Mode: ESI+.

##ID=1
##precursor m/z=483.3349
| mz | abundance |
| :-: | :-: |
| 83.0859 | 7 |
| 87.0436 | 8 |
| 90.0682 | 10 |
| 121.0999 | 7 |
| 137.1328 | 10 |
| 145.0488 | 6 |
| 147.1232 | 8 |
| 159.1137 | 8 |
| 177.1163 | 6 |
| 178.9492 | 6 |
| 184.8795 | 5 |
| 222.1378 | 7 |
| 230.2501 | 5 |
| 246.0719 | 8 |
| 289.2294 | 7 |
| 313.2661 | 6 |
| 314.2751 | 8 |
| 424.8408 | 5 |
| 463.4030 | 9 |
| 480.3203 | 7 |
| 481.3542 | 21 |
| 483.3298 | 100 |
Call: By mass alone: 147.1232 C5H15N4O+, 137.1328 C10H17+, 87.0436 C4H7O2+, 83.0859 C6H11+. Formula: undetermined. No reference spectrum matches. It comes off at 480 s.

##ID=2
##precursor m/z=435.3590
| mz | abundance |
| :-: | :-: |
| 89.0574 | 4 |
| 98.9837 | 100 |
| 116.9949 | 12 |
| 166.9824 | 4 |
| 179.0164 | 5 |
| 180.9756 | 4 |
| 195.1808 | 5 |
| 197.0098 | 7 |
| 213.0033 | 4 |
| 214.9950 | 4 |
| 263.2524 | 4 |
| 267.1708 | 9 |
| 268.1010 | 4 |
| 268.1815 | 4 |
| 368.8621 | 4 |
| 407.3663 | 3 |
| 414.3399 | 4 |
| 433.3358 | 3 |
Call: Tentatively Tris(2-ethylhexyl)phosphate, CCCCC(CC)COP(=O)(OCC(CC)CCCC)OCC(CC)CCCC or a related isomer (C24H51O4P, [M+H]+). A better scan would help confirm this. Estimated probability 0.51. It comes off at 498 s.
Assigned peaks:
  98.9837 = H4O4P+
  267.1708 = C12H28O4P+ (C12H24 lost)
Candidates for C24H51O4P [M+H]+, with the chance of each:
  0.27 Tris(2-ethylhexyl)phosphate, CCCCC(CC)COP(=O)(OCC(CC)CCCC)OCC(CC)CCCC
  0.07 didodecyl hydrogen phosphate, CCCCCCCCCCCCOP(=O)(O)OCCCCCCCCCCCC
  0.04 trioctyl phosphate, CCCCCCCCOP(=O)(OCCCCCCCC)OCCCCCCCC
  0.62 not listed

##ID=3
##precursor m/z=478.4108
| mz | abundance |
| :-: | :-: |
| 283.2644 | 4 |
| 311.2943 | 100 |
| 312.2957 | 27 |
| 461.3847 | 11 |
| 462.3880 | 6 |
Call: Ion formula C26H56NO6+; adduct and structure open. Some main peaks are unassigned, so the spectrum may be mixed. It comes off at 489 s.

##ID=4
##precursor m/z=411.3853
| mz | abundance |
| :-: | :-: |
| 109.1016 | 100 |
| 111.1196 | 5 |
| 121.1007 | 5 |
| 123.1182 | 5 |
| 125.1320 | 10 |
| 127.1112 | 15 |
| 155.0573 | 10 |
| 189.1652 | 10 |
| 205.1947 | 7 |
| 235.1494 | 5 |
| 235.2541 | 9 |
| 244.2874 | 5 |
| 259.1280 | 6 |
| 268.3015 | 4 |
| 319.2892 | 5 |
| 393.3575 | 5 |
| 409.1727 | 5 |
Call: Ion formula C26H51O3+; adduct and structure open. A better scan would help confirm this. Estimated probability 0.93. It comes off at 501 s.
Assigned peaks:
  109.1016 = C8H13+
  121.1007 = C9H13+
  125.1320 = C9H17+
  127.1112 = C8H15O+
  205.1947 = C15H25+
Candidates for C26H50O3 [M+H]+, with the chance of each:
  0.10 4-(oxolan-2-yl)butan-2-yl octadecanoate, CCCCCCCCCCCCCCCCCC(=O)OC(C)CCC1CCCO1
  0.03 octyl (Z,12R)-12-hydroxyoctadec-9-enoate, CCCCCCCCOC(=O)CCCCCCCC=CCC(O)CCCCCC
  0.87 not listed

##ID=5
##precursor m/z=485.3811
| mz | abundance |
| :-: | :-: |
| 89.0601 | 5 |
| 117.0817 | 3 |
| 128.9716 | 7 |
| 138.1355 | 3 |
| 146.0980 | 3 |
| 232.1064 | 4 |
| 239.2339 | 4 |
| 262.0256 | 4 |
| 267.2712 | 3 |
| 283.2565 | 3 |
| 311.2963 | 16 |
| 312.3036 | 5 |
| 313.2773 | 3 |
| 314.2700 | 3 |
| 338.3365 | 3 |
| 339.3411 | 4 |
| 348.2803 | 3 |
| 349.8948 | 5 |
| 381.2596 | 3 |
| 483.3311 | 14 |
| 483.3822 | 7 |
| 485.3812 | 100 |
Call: Tentative composition C28H53O6+. A better scan would help confirm this. It comes off at 478 s.

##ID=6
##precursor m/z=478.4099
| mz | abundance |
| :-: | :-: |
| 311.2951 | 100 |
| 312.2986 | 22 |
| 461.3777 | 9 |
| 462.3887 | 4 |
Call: Ion formula C26H56NO6+; adduct and structure open. Some main peaks are unassigned, so the spectrum may be mixed. It comes off at 493 s.

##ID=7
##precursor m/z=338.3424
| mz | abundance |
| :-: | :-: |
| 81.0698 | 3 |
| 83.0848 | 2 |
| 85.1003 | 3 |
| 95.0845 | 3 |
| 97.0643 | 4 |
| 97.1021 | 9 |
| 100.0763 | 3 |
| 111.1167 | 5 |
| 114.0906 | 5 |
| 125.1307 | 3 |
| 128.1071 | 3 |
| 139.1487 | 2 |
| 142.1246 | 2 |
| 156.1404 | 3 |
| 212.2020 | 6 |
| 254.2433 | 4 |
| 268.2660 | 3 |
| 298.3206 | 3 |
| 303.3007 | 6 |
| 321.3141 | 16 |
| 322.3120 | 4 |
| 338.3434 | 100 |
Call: Likely the lipid FA 22:1 amide (C22H43NO, [M+H]+). It comes off at 501 s.

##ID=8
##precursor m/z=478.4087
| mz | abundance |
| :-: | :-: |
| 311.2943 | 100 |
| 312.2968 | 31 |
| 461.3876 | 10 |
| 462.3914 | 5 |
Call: Ion formula C26H56NO6+; adduct and structure open. Some main peaks are unassigned, so the spectrum may be mixed. It comes off at 492 s.

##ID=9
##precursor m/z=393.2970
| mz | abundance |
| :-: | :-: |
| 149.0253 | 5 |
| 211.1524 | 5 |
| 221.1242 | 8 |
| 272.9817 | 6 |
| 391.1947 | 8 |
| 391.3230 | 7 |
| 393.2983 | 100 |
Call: Tentative composition C24H41O4+. A better scan would help confirm this. It comes off at 500 s.

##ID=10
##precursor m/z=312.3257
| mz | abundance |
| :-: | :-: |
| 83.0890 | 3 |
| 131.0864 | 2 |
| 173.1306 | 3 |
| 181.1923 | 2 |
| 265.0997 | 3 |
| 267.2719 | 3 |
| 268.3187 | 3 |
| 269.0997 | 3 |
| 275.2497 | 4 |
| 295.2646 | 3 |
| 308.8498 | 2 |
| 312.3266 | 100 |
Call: Tentative composition C20H42NO+. A better scan would help confirm this. It comes off at 499 s.

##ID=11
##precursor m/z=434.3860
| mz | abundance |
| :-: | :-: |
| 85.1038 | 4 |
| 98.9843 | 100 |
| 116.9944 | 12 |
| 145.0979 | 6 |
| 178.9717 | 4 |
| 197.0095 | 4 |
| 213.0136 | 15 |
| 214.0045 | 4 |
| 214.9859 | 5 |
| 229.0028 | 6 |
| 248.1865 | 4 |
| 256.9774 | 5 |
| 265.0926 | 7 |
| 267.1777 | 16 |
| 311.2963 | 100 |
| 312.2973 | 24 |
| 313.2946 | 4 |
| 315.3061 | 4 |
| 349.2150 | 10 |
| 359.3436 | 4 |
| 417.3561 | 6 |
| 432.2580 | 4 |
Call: Ion formula C24H52NO5+; adduct and structure open. Some main peaks are unassigned, so the spectrum may be mixed. It comes off at 495 s.

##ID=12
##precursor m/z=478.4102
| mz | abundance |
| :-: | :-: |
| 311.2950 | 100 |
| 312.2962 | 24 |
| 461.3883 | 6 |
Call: Ion formula C26H56NO6+; adduct and structure open. Some main peaks are unassigned, so the spectrum may be mixed. It comes off at 491 s.

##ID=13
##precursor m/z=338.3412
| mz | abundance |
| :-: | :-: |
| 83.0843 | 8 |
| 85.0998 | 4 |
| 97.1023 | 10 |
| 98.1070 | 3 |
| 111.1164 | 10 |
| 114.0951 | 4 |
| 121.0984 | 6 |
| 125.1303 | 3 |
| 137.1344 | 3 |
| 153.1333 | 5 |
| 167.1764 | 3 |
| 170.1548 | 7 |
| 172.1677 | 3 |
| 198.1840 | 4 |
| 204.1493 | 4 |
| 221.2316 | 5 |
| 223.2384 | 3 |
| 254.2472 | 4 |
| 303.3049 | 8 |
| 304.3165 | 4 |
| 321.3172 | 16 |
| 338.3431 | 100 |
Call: Ion formula C22H44NO+; adduct and structure open. It comes off at 500 s.

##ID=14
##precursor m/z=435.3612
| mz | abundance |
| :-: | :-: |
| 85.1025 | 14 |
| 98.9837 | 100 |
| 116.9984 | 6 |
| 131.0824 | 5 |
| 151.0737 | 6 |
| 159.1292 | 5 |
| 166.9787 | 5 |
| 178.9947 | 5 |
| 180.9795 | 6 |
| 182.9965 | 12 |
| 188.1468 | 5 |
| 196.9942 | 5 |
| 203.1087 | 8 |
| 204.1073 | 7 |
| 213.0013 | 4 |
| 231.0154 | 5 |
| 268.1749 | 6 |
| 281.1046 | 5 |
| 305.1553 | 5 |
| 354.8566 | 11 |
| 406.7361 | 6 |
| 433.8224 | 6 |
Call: Tentative composition C24H52O4P+. Estimated probability 0.78. It comes off at 500 s.
Assigned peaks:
  98.9837 = H4O4P+
Candidates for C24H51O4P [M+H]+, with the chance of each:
  0.28 Tris(2-ethylhexyl)phosphate, CCCCC(CC)COP(=O)(OCC(CC)CCCC)OCC(CC)CCCC
  0.08 didodecyl hydrogen phosphate, CCCCCCCCCCCCOP(=O)(O)OCCCCCCCCCCCC
  0.03 trioctyl phosphate, CCCCCCCCOP(=O)(OCCCCCCCC)OCCCCCCCC
  0.61 not listed

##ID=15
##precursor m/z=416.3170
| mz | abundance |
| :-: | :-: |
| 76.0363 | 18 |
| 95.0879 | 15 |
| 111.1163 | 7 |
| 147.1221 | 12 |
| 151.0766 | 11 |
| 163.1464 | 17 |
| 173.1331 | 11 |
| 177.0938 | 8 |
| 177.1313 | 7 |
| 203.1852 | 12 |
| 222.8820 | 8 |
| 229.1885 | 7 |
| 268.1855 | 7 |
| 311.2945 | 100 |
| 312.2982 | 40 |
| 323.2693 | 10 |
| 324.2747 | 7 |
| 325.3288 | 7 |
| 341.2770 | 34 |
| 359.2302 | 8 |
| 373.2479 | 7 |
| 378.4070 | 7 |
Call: Tentative composition C26H42NO3+. It comes off at 496 s.

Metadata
Source: Homo sapiens
Instrument: maXis impact HD
Study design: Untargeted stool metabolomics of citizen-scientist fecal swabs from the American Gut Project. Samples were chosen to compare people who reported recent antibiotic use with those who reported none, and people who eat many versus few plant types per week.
Extract: 90% ethanol-water
Method: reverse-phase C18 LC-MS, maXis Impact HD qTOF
Material: stool (fecal swab)
Dataset: American Gut Phase 1 - Metabolomics
